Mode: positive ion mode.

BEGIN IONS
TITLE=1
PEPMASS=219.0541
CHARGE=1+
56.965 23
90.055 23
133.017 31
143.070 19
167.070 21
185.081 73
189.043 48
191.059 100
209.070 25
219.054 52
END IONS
Likely calcium adduct ion: CaC7H15O5+. This scan alone may not settle the call. Confidence 0.95. Eluted at 0.7 min.

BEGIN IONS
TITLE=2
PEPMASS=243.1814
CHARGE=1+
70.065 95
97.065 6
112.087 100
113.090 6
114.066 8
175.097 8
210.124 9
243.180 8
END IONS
Low-mass fragments fit 70.065 C4H8N+. Candidate ion formulas, none certain: C11H23N4O2+, score 0.22. Eluted at 0.7 min.

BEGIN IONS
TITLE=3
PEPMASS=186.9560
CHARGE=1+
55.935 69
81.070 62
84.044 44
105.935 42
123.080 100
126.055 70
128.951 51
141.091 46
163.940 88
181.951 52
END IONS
Likely inorganic or metal-containing ion. Confidence 0.80. Eluted at 0.7 min.

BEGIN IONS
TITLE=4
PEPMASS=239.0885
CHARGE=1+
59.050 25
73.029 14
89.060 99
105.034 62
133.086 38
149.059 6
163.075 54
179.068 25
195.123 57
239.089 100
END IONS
Tentative composition C10H16NaO5+. This scan alone may not settle the call. Confidence 0.75. Eluted at 0.7 min.
Assigned peaks: 59.050 C3H7O+ | 73.029 C3H5O2+ | 89.060 C4H9O2+ | 105.034 C7H5O+ | 133.086 C6H13O3+ | 149.059 C9H9O2+ (CH7NaO3 lost) | 163.075 C10H11O2+ (H5NaO3 lost) | 179.068 C8H12NaO3+ (C2H4O2 lost) | 239.089 precursor

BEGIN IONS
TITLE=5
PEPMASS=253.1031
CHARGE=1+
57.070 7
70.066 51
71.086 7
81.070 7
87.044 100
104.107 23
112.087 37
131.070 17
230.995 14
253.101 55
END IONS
Low-mass fragments fit 87.044 C4H7O2+, 81.070 C6H9+, 71.086 C5H11+. Eluted at 0.7 min.

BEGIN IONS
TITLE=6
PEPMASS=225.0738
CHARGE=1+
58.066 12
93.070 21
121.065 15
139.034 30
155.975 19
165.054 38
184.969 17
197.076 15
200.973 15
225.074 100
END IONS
Low-mass fragments fit 93.070 C7H9+, 58.066 C3H8N+. Eluted at 0.7 min.

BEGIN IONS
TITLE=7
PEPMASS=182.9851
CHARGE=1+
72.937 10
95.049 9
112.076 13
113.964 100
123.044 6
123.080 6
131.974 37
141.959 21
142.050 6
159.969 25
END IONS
Likely iron adduct ion: FeC5H7N2O2+. This scan alone may not settle the call. Confidence 0.92. Eluted at 0.7 min.

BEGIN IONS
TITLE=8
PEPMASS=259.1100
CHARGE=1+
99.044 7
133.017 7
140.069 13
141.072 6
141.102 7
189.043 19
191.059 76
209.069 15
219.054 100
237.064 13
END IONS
Likely metal adduct ion. Confidence 0.62. Eluted at 0.7 min.

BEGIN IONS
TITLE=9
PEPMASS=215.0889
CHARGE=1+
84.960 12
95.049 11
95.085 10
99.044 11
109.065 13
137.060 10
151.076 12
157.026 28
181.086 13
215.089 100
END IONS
Unassigned. Eluted at 0.7 min.

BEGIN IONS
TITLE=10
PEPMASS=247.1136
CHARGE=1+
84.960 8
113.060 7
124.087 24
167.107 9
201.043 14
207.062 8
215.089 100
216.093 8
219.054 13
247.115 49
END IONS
Tentative composition C9H20NaO6+. This scan alone may not settle the call. Confidence 0.72. Eluted at 0.7 min.
Assigned peaks: 113.060 C6H9O2+ | 215.089 C8H16NaO5+ (CH4O lost) | 247.115 precursor

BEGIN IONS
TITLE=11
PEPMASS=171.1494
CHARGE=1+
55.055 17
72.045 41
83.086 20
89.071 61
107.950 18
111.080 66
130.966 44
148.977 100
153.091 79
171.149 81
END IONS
Tentative composition C9H19N2O+. This scan alone may not settle the call. Eluted at 0.7 min.

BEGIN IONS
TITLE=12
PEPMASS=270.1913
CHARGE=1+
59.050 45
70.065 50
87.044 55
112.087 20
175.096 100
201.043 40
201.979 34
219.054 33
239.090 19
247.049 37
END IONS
Tentative composition C12H24N5O2+. This scan alone may not settle the call. Eluted at 0.7 min.

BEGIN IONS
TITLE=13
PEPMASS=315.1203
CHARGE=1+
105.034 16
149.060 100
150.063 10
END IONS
Likely Diethylene glycol dibenzoate, O=C(OCCOCCOC(=O)c1ccccc1)c1ccccc1 (C18H18O5, [M+H]+). Confidence 0.84. Eluted at 0.7 min.
Assigned peaks: 105.034 C7H5O+ benzoyl | 149.060 C9H9O2+ (piece *CCOC(=O)c1ccccc1)
Candidates for C18H18O5 [M+H]+, with the chance of each: Diethylene glycol dibenzoate, O=C(OCCOCCOC(=O)c1ccccc1)c1ccccc1 (0.84) | other (0.16)

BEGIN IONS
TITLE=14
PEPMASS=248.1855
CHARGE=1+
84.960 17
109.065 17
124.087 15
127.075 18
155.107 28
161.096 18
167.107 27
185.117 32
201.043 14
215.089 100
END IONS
C12H26NO4+; most likely C12H22O4 as [M+NH4]+. No structure assigned. Eluted at 0.8 min.

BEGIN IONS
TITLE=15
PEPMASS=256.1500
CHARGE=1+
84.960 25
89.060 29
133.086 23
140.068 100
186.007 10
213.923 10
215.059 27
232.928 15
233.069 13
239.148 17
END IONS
Low-mass fragments fit 89.060 C4H9O2+. Eluted at 0.8 min.

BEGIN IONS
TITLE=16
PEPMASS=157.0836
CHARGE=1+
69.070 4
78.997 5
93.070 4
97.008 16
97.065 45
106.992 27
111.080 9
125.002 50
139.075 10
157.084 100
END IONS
Tentative composition C6H14NaO3+. This scan alone may not settle the call. Eluted at 0.8 min.

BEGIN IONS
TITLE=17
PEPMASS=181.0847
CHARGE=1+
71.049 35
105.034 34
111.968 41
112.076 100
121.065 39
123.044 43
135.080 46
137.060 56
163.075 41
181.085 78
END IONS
C10H13O3+; most likely C10H12O3 as [M+H]+. No structure assigned. This scan alone may not settle the call. Confidence 0.74. Eluted at 0.8 min.
Assigned peaks: 71.049 C4H7O+ | 105.034 C7H5O+ (C3H8O2 lost) | 121.065 C8H9O+ (C2H4O2 lost) | 123.044 C7H7O2+ (C3H6O lost) | 135.080 C9H11O+ (CH2O2 lost) | 137.060 C8H9O2+ (C2H4O lost) | 163.075 C10H11O2+ (H2O lost) | 181.085 precursor

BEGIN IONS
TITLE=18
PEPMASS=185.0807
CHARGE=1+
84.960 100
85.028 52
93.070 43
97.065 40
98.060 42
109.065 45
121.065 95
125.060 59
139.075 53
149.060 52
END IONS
C9H13O4+; most likely C9H12O4 as [M+H]+. No structure assigned. Confidence 0.75. Eluted at 0.8 min.
Assigned peaks: 85.028 C4H5O2+ | 93.070 C7H9+ (C2H4O4 lost) | 97.065 C6H9O+ (C3H4O3 lost) | 109.065 C7H9O+ (C2H4O3 lost) | 121.065 C8H9O+ (CH2O2 + H2O lost) | 125.060 C7H9O2+ (C2H4O2 lost) | 139.075 C8H11O2+ (CH2O2 lost) | 149.060 C9H9O2+ (2 H2O lost)

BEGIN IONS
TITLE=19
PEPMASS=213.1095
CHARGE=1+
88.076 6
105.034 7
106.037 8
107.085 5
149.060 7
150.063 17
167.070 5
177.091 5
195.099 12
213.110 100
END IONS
Tentative composition C9H18NaO4+. The call may need more than this one scan. Eluted at 0.8 min.

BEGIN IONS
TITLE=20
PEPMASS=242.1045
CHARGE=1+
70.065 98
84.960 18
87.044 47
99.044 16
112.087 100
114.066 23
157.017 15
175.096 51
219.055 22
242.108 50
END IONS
Low-mass fragments fit 70.065 C4H8N+. Eluted at 0.8 min.

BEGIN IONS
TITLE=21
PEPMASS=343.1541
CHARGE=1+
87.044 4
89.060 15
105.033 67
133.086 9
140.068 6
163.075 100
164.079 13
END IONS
[M+H]+ of C20H22O5; best candidate, uncertain: Di(propylene glycol) dibenzoate, CC(COCC(C)OC(=O)c1ccccc1)OC(=O)c1ccccc1. Confidence 0.60. Eluted at 0.9 min.
Assigned peaks: 87.044 C4H7O2+ | 105.033 C7H5O+ | 163.075 C10H11O2+
Candidates for C20H22O5 [M+H]+, with the chance of each: Di(propylene glycol) dibenzoate, CC(COCC(C)OC(=O)c1ccccc1)OC(=O)c1ccccc1 (0.60) | 2-(2-benzoyloxypropoxy)propyl benzoate, CC(COC(=O)c1ccccc1)OCC(C)OC(=O)c1ccccc1 (0.11) | 3-(3-benzoyloxypropoxy)propyl benzoate, O=C(OCCCOCCCOC(=O)c1ccccc1)c1ccccc1 (0.10) | 2-(1-benzoyloxypropan-2-yloxy)propyl benzoate, CC(COC(=O)c1ccccc1)OC(C)COC(=O)c1ccccc1 (0.09) | other (0.10)

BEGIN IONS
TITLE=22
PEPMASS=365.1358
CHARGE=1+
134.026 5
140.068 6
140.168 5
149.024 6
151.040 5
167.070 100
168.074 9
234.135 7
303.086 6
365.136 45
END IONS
Tentative composition C20H22NaO5+. This scan alone may not settle the call. Confidence 0.68. Eluted at 0.9 min.
Assigned peaks: 149.024 C8H5O3+ | 151.040 C8H7O3+ | 167.070 C9H11O3+ | 365.136 precursor

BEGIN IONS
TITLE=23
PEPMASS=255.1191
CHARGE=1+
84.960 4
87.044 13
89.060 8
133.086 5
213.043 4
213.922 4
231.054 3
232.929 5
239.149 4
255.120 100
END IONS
Low-mass fragments fit 89.060 C4H9O2+, 87.044 C4H7O2+. Eluted at 0.9 min.

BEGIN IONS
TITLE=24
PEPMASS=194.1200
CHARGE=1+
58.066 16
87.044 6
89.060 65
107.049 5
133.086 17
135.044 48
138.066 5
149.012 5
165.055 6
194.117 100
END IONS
C11H16NO2+; most likely C11H15NO2 as [M+H]+. No structure assigned. Confidence 0.86. Eluted at 0.9 min.
Assigned peaks: 58.066 C3H8N+ | 87.044 C4H7O2+ | 107.049 C7H7O+ (C4H9NO lost) | 135.044 C8H7O2+ (C3H9N lost) | 194.117 precursor

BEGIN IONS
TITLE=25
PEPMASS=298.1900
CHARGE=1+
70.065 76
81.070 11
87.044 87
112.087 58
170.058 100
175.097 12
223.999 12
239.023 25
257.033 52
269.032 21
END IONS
Low-mass fragments fit 112.087 C5H10N3+, 87.044 C4H7O2+, 81.070 C6H9+, 70.065 C4H8N+. Eluted at 0.9 min.

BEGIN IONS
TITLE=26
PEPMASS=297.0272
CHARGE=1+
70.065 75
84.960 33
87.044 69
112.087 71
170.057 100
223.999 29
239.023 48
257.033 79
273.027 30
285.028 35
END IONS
Low-mass fragments fit 87.044 C4H7O2+, 70.065 C4H8N+. Candidate ion formulas, none certain: C11H10N2O6P+, score 0.55. The first would be C11H9N2O6P as [M+H]+. Eluted at 0.9 min.

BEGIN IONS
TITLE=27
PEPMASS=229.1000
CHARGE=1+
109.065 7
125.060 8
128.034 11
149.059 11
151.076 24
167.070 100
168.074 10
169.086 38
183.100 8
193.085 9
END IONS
Low-mass fragments fit 125.060 C7H9O2+. Eluted at 0.9 min.

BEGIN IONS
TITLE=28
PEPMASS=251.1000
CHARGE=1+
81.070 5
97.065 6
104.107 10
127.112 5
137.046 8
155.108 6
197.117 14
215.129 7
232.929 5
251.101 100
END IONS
Low-mass fragments fit 127.112 C8H15O+, 104.107 C5H14NO+, 97.065 C6H9O+, 81.070 C6H9+. Eluted at 1.0 min.

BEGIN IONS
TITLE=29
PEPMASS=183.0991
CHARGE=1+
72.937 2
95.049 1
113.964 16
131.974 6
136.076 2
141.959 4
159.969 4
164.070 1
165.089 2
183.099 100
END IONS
Ion formula C6H11N6O+; adduct and structure open. This scan alone may not settle the call. Eluted at 1.0 min.

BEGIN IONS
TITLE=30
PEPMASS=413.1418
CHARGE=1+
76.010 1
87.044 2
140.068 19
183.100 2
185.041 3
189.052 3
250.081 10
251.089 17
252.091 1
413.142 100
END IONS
C17H26NaO10+; most likely C17H26O10 as [M+Na]+. No structure assigned. Confidence 0.97. Eluted at 1.0 min.
Assigned peaks: 87.044 C4H7O2+ | 183.100 C8H16NaO3+ | 185.041 C6H10NaO5+ | 189.052 C9H10NaO3+ | 250.081 C11H15NaO5+• | 251.089 C11H16NaO5+ | 413.142 precursor
Candidates for C17H26O10 [M+Na]+, with the chance of each: COc1cc(CC(O)CO)cc(OC)c1OC1OC(CO)C(O)C(O)C1O (0.48) | other (0.52)

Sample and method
Species: Homo sapiens
Mass spectrometer: Q Exactive
Extract: ethanol-water (9:1)
Method: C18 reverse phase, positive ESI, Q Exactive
Time: day 6
Material: oral cavity swab
Accession: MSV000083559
